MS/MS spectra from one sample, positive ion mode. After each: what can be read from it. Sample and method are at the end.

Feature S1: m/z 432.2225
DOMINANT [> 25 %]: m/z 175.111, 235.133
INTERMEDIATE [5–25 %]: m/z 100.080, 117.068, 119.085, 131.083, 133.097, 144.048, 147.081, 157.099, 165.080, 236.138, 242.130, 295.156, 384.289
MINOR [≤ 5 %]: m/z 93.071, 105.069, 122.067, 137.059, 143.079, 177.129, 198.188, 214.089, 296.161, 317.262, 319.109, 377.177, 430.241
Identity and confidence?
Ion formula probably C20H34NO9+. It comes off at 3.1 min.
Annotated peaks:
295.156 = C16H23O5+
235.133 = C14H19O3+
177.129 = C12H17O+
147.081 = C10H11O+
119.085 = C9H11+
105.069 = C8H9+
93.071 = C7H9+

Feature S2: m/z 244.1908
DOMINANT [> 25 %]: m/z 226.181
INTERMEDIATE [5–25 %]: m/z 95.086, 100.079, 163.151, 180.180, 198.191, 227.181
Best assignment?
Likely formula C13H25NO3 ([M+H]+, ion C13H26NO3+). This scan alone may not settle the call. It comes off at 3.1 min.
Annotated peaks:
226.181 = C13H24NO2+ (H2O lost)
95.086 = C7H11+
Candidates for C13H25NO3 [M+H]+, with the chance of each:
N-Undecanoylglycine, CCCCCCCCCCC(=O)NCC(=O)O (18%)
other (82%)

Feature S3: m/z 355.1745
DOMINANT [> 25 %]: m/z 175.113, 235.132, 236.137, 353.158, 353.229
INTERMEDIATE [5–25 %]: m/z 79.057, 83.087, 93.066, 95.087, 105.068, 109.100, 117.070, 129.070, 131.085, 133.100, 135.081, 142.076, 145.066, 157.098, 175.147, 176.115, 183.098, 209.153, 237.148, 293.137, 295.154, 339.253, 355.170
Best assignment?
Ion formula probably C16H28NaO7+. The call may need more than this one scan. It comes off at 3.1 min.

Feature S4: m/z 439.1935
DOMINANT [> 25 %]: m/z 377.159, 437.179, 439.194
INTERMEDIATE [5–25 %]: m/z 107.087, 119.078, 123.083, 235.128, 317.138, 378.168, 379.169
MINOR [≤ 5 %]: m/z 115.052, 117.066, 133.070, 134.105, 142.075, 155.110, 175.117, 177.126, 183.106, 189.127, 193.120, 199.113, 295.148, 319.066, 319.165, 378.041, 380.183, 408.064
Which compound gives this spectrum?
Ion formula probably C20H32NaO9+. This scan alone may not settle the call. It comes off at 3.1 min.

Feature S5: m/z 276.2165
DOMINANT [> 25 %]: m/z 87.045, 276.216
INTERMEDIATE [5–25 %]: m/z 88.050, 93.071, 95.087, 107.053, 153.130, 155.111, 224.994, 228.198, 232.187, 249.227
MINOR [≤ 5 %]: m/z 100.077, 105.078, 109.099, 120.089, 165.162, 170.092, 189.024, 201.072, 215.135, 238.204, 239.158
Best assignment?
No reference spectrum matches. Formula candidates: C14H30NO4+ (score 0.27, explains 38%). Small ions: 87.045 C4H7O2+. It comes off at 3.1 min.

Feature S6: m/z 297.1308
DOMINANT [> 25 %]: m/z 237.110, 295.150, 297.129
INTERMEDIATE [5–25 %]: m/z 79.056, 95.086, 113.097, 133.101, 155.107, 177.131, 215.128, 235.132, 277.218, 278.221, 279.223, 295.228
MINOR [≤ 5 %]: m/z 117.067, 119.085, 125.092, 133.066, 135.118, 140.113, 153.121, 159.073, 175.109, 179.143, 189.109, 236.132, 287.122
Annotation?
Ion formula probably C13H22NaO6+. It comes off at 3.1 min.

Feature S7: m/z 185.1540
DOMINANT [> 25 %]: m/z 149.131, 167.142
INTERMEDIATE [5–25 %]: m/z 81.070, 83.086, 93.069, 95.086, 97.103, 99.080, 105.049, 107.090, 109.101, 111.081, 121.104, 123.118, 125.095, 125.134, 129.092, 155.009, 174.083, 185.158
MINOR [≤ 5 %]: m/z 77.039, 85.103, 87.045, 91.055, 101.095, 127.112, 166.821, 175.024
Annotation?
Ion formula C11H21O2+; adduct and structure open. It comes off at 3.1 min.
Annotated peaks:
167.142 = C11H19O+ (H2O lost)
129.092 = C7H13O2+ (C4H8 lost)
123.118 = C9H15+ (C2H6O2 lost)
111.081 = C7H11O+ (C4H10O lost)
109.101 = C8H13+ (C3H8O2 lost)
101.095 = C6H13O+ (C5H8O lost)
99.080 = C6H11O+ (C5H10O lost)
95.086 = C7H11+ (C4H10O2 lost)
93.069 = C7H9+ (C4H12O2 lost)
87.045 = C4H7O2+ (C7H14 lost)
83.086 = C6H11+
81.070 = C6H9+

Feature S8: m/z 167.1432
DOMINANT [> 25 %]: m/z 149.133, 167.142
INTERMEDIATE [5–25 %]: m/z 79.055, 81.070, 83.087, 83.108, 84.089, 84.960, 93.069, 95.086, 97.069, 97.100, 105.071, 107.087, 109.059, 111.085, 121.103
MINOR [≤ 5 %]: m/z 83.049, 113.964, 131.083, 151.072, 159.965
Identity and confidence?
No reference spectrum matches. Formula candidates: C11H19O+ (score 0.91, explains 47%). The first would be C11H18O as [M+H]+. Under C11H19O+: assigned ions: 149.133 C11H17+, 107.087 C8H11+, 105.071 C8H9+, 95.086 C7H11+, 83.087 C6H11+, 83.049 C5H7O+, 81.070 C6H9+, 79.055 C6H7+. Precursor loses H2O to 149.133. It comes off at 3.1 min.

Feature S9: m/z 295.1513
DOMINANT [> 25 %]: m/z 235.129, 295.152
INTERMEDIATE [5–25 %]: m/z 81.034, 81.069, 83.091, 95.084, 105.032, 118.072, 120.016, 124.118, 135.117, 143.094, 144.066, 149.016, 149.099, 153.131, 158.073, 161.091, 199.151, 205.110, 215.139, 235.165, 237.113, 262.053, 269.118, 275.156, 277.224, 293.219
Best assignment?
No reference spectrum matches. Formula: undetermined. Precursor loses C2H4O2 to 235.129. Small ions: 144.066 C6H10NO3+. It comes off at 3.2 min.

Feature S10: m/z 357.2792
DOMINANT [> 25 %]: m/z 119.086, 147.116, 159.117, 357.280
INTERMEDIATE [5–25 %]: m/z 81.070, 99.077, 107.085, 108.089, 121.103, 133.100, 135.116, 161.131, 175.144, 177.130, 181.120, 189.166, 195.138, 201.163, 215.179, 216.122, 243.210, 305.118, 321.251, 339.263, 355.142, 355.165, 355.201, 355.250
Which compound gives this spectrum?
Ion formula C24H37O2+; adduct and structure open. It comes off at 3.2 min.

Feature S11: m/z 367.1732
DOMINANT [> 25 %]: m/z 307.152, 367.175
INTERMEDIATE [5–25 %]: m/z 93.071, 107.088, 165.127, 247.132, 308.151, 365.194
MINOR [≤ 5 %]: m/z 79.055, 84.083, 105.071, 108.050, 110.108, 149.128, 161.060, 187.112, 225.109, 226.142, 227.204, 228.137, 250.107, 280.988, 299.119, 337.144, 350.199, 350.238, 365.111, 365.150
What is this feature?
Ion formula probably C17H28NaO7+. It comes off at 3.2 min.
Annotated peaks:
367.175 = precursor
307.152 = C15H24NaO5+ (C2H4O2 lost)
225.109 = C10H18NaO4+
187.112 = C13H15O+
165.127 = C11H17O+
161.060 = C10H9O2+
105.071 = C8H9+
93.071 = C7H9+
79.055 = C6H7+

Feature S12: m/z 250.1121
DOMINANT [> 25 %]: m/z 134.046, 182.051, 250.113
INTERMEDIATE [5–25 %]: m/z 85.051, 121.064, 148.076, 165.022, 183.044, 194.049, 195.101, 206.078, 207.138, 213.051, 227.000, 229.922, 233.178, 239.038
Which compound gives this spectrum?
Likely formula C11H15N5S ([M+H]+, ion C11H16N5S+). Likely class: Imidazopyrimidines. This scan alone may not settle the call. It comes off at 3.2 min.
Annotated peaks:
250.113 = precursor
194.049 = C7H8N5S+ (C4H8 lost)
182.051 = C6H8N5S+ (C5H8 lost)
134.046 = C5H4N5+
Candidates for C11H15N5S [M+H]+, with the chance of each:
N-(3-methylbut-2-enyl)-2-methylsulfanyl-7H-purin-6-amine, CSc1nc(NCC=C(C)C)c2[nH]cnc2n1 (31%)
other (69%)

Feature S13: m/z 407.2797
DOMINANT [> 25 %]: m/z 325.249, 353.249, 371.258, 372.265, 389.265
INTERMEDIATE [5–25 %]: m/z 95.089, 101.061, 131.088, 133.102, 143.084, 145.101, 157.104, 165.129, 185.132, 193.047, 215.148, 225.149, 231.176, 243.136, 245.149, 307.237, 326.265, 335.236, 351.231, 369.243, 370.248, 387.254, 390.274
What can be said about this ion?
Ion formula C24H39O5+; adduct and structure open. It comes off at 3.2 min.

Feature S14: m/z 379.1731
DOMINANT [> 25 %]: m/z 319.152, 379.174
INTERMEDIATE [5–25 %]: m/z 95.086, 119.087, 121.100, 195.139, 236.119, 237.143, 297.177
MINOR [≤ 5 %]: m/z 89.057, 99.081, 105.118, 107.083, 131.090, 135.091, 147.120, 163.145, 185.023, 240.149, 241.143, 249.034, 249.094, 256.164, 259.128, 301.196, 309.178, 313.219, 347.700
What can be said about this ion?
Ion formula probably C18H28NaO7+. It comes off at 3.2 min.
Annotated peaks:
379.174 = precursor
319.152 = C16H24NaO5+ (C2H4O2 lost)
249.094 = C8H18NaO7+
240.149 = C15H21NaO+•
195.139 = C12H19O2+
121.100 = C9H13+
119.087 = C9H11+
99.081 = C6H11O+
95.086 = C7H11+

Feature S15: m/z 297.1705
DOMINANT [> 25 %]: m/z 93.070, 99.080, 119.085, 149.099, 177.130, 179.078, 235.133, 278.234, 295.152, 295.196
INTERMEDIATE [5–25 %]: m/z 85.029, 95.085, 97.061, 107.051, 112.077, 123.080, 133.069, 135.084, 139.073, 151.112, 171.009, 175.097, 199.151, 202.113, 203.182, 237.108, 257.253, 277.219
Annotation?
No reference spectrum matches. Formula: undetermined. Precursor loses C6H10O4 to 151.112. Small ions: 112.077 C6H10NO+, 95.085 C7H11+, 93.070 C7H9+, 85.029 C4H5O2+. It comes off at 3.2 min.

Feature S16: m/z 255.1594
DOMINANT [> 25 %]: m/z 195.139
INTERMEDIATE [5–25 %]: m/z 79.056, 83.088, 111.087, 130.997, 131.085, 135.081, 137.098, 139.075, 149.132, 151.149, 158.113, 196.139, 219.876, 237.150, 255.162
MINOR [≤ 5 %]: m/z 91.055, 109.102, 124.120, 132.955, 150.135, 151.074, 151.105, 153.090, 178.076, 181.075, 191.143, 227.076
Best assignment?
Likely formula C14H22O4 ([M+H]+, ion C14H23O4+). It comes off at 3.3 min.
Annotated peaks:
255.162 = precursor
237.150 = C14H21O3+ (H2O lost)
195.139 = C12H19O2+ (C2H4O2 lost)
153.090 = C9H13O2+
151.149 = C11H19+
149.132 = C11H17+
139.075 = C8H11O2+
135.081 = C9H11O+
131.085 = C10H11+
109.102 = C8H13+

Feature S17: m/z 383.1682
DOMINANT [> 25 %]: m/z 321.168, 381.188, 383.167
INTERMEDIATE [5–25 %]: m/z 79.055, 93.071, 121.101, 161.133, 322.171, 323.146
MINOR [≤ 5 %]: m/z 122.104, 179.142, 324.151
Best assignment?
Likely formula C17H28O8 ([M+Na]+, ion C17H28NaO8+). Likely class: Carboxylic acids and derivatives. It comes off at 3.3 min.
Annotated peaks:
383.167 = precursor
323.146 = C15H24NaO6+ (C2H4O2 lost)
321.168 = C16H26NaO5+ (CH2O3 lost)
161.133 = C12H17+
121.101 = C9H13+
79.055 = C6H7+
Candidates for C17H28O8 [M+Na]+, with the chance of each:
4,6,8-triacetyloxynonan-2-yl acetate, CC(=O)OC(C)CC(CC(CC(C)OC(C)=O)OC(C)=O)OC(C)=O (25%)
[5-acetyloxy-3,3-bis(2-acetyloxyethyl)pentyl] acetate, CC(=O)OCCC(CCOC(C)=O)(CCOC(C)=O)CCOC(C)=O (23%)
[(2R,3R,4R,5S)-3,4,5-triacetyloxynonan-2-yl] acetate, CCCCC(OC(C)=O)C(OC(C)=O)C(OC(C)=O)C(C)OC(C)=O (8%)
other (44%)

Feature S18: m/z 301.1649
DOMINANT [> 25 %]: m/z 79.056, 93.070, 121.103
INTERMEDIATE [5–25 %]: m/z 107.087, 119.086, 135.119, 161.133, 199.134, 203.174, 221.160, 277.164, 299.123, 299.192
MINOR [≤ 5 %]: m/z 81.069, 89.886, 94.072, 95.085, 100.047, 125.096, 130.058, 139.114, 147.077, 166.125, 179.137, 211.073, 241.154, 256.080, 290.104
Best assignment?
Likely formula C15H24O6 ([M+H]+, ion C15H25O6+). It comes off at 3.3 min.
Annotated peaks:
199.134 = C11H19O3+
161.133 = C12H17+
125.096 = C8H13O+
121.103 = C9H13+
119.086 = C9H11+
107.087 = C8H11+
95.085 = C7H11+
93.070 = C7H9+
81.069 = C6H9+

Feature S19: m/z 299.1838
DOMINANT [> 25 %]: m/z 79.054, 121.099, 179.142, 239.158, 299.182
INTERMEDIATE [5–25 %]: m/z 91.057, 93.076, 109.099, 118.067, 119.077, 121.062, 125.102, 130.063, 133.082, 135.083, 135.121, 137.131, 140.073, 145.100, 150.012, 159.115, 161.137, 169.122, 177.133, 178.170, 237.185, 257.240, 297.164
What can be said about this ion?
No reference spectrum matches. Formula: undetermined. Precursor loses C6H10O5 to 137.131. Small ions: 79.054 C6H7+. It comes off at 3.3 min.

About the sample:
Species: Homo sapiens
Instrument: maXis
Study design: Fecal samples from American Gut participants were profiled by untargeted LC-MS/MS to demonstrate feature-based molecular networking. Participants are grouped by how many types of plants they eat per week, and other lifestyle factors are recorded.
Preparation in this study: Fecal extracts analysed by untargeted LC-MS/MS on a Bruker maXis qTOF mass spectrometer.
Material: feces
Plant types per week: fewer than 5
Method: maXis qTOF LC-MS/MS
Dataset: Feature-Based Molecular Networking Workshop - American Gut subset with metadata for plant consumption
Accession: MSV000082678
